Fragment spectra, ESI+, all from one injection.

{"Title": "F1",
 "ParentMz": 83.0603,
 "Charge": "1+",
 "ms2": [[83.0600, 12, "precursor"], [42.0336, 100, "C2H4N+ (loss of C2H3N)"]]}
Annotation: Ion formula C4H7N2+; adduct and structure open. May be an in-source fragment. RT = 10.5 min Energy setting: 35.

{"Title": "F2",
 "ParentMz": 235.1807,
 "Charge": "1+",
 "ms2": [[86.0961, 100, "C5H12N+ (loss of C9H11NO)"], [58.0649, 4, "C3H8N+ (loss of C11H15NO)"]]}
Annotation: Likely formula C14H22N2O ([M+H]+, ion C14H23N2O+). RT = 10.6 min Energy setting: 35.

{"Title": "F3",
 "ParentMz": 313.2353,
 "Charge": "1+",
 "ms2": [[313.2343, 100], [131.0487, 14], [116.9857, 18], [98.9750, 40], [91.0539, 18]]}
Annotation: Ion formula C16H34NaO4+; adduct and structure open. Another ion of the same compound would help confirm this. RT = 10.6 min Energy setting: 35.

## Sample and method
Sample origin: Homo sapiens
Instrument: Thermo Orbitrap Fusion Lumos Tribrid
Study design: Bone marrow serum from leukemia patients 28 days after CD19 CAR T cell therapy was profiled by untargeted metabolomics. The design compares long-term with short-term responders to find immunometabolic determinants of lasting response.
Run details: time: day 28 after CAR T infusion; material: bone marrow serum; treatment: CD19 CAR T cell therapy; clinical group: leukemia, long-term responder to CD19 CAR T therapy; method: HILIC positive
Dataset: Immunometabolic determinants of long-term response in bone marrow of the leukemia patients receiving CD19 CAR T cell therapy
